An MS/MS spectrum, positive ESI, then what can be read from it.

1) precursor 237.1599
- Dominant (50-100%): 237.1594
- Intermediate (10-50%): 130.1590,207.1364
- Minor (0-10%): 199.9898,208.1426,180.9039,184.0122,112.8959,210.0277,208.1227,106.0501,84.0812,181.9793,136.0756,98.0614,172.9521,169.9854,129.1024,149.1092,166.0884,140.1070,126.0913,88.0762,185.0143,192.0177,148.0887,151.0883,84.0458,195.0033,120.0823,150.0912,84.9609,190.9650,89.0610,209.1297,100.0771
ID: Low-mass fragments fit 98.0614 C5H8NO+, 88.0762 C4H10NO+, 84.0812 C5H10N+, 84.0458 C4H6NO+. Formula: undetermined. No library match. It comes off at 0.4 min.

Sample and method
Sample origin: Homo sapiens
Mass spectrometer: Q Exactive
Study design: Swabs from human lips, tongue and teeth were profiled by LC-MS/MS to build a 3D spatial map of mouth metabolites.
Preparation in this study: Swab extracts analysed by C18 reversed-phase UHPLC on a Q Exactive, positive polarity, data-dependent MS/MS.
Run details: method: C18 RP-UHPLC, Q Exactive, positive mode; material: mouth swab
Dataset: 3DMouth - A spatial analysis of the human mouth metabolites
Keywords: Human, Swab, Mouth, Teeth
